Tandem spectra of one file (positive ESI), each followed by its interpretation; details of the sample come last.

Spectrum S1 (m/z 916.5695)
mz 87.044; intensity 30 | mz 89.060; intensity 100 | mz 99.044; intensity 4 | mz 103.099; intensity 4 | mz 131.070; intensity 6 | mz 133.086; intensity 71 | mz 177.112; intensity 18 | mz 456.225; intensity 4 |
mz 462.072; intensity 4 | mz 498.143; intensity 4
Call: [M+NH4]+ of C40H82O21, probably OCCOCCOCCOCCOCCOCCOCCOCCOCCOCCOCCOCCOCCOCCOCCOCCOCCOCCOCCOCCO. Retention time: 325 s.
Ranked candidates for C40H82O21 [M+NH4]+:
OCCOCCOCCOCCOCCOCCOCCOCCOCCOCCOCCOCCOCCOCCOCCOCCOCCOCCOCCOCCO, p=76%
none of these, p=24%

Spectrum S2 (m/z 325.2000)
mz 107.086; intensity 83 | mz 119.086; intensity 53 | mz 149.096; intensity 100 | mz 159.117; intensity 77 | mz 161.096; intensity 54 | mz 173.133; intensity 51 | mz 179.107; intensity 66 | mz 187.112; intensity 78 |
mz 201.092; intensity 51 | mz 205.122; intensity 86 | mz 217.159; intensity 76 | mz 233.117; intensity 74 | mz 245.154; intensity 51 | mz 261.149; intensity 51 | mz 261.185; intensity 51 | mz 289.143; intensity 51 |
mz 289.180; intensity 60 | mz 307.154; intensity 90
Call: Neutral losses: 2 H2O to 289.180. Ion C18H29O5+, likely [M+H]+ of C18H28O5; structure open. Retention time: 328 s.

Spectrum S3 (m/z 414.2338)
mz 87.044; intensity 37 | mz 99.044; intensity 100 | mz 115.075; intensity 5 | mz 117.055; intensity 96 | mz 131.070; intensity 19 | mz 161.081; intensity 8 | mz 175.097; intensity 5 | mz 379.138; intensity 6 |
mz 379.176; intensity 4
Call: [M+NH4]+ of C17H32O10; a weak lead is COC(=O)CCOCCOCCOCCOCCOCCOCC(=O)OC or something close to it. Retention time: 325 s.
Ranked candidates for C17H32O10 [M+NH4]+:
COC(=O)CCOCCOCCOCCOCCOCCOCCC(=O)O, p=22%
COC(=O)CCOCCOCCOCCOCCOCCOCC(=O)OC, p=10%
none of these, p=68%

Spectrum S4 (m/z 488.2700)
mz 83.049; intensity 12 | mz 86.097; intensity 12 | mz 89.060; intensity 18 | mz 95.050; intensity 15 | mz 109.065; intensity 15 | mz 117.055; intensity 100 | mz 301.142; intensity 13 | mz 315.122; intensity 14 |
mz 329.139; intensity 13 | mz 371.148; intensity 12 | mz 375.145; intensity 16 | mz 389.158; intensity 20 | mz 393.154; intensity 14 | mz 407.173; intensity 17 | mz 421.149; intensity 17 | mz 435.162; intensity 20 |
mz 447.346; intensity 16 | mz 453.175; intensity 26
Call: Ion C20H42NO12+, likely [M+NH4]+ of C20H38O12; structure open. Retention time: 329 s.

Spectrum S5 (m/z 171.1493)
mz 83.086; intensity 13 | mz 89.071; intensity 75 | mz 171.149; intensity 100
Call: Ion C9H19N2O+, likely [M+H]+ of C9H18N2O; structure open. Retention time: 331 s.
Ranked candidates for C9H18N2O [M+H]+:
2-amino-N-cyclohexylpropanamide, CC(N)C(=O)NC1CCCCC1, p=8%
2-(methylamino)-N-(1-methylcyclopentyl)acetamide, CNCC(=O)NC1(C)CCCC1, p=4%
1-Cyclohexyl-3-ethylurea, CCNC(=O)NC1CCCCC1, p=4%
none of these, p=84%

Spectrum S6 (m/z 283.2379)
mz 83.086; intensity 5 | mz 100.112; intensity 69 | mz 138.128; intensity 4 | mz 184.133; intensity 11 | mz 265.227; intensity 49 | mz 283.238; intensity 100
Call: Neutral losses: H2O to 265.227. The ion is C16H31N2O2+. A better scan would help confirm this. Retention time: 328 s.

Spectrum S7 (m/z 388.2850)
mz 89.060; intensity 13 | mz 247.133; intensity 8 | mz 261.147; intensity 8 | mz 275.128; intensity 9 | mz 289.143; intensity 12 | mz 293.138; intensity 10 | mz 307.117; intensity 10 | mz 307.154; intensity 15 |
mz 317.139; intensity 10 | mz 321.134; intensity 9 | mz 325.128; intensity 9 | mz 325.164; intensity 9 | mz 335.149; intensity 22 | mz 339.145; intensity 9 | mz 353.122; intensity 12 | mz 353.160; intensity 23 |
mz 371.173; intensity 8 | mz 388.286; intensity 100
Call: Tentative composition C24H38NO3+. A better scan would help confirm this. Retention time: 329 s.

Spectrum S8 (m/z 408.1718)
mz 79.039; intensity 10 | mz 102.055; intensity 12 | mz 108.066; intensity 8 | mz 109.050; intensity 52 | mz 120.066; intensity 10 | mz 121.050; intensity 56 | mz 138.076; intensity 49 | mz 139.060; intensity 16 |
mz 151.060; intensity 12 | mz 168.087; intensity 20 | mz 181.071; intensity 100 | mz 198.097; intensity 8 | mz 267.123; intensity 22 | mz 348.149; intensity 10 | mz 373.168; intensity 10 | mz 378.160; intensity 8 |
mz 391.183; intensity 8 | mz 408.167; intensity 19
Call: By mass alone: 151.060 C5H11O5+, 121.050 C4H9O4+, 109.050 C3H9O4+, 102.055 C4H8NO2+, 79.039 C2H7O3+. Retention time: 325 s.

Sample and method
Source given for the study: environmental samples
MS platform: Q Exactive
Setting: coral reef, Moorea
Extract: solid-phase extraction (PPL)
Material: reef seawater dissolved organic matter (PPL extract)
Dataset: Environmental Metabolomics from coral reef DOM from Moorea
Tags: DOM, Coral Reef, Moorea, Diossolved Organic Matter, Environmental Metabolomics
